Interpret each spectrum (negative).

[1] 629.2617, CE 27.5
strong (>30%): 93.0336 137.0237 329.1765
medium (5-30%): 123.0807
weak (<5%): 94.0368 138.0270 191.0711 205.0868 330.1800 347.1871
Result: Ranked ion formulas (unconfirmed): C34H37N4O8- (score 0.09, explains 92%).

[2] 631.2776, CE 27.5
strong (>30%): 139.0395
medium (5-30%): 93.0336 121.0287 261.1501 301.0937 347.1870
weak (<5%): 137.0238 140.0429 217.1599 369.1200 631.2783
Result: Assigned ions: 347.1870 C20H27O5-, 301.0937 C13H17O8-, 261.1501 C16H21O3-, 139.0395 C7H7O3-. Tentative composition C33H43O12-.

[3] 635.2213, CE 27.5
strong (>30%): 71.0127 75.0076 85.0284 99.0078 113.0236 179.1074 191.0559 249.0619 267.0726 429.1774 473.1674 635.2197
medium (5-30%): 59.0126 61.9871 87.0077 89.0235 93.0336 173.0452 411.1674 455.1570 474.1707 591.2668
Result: Ranked ion formulas (unconfirmed): C28H35N4O13- (score 0.09, explains 88%).

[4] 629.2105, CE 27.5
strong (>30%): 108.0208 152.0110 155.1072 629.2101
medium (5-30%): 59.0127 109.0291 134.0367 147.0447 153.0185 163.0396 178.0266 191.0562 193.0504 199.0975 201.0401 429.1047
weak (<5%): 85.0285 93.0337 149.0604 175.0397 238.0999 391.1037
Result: Ranked ion formulas (unconfirmed): C29H33N4O12- (score 0.08, explains 95%). By mass alone: 108.0208 C4H2N3O-.

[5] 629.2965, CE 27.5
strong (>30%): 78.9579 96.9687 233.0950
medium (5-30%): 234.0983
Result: [M+HCOO]- of C27H45N4O8P; probably Fosgonimeton, CCCCCC(=O)NC(Cc1ccc(OP(=O)(O)O)cc1)C(=O)NC(C(=O)NCCCCCC(N)=O)C(C)CC or a near isomer.

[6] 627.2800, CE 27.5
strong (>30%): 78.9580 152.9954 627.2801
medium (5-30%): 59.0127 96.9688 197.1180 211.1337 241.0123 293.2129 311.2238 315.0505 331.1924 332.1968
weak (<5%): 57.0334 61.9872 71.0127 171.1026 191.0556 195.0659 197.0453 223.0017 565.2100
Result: Assigned ions: 241.0123 C6H10O8P-, 152.9954 C3H6O5P-. A weak lead: LPI 18:2;O2, C27H49O14P, [M-H]-.

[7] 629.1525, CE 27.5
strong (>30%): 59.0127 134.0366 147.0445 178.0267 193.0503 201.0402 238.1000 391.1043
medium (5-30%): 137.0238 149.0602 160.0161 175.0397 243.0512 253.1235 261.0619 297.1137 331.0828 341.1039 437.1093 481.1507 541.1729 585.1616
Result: Main product ions: 201.0402 C8H9O6-, 193.0503 C10H9O4-. Tentative composition C30H29O15-.

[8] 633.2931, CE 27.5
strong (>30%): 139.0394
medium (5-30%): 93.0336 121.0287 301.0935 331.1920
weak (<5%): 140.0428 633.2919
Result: Ranked ion formulas (unconfirmed): C34H41N4O8- (score 0.11, explains 93%).

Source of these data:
Source given for the study: Solidago canadensis
Acquired on: Q Exactive
Title: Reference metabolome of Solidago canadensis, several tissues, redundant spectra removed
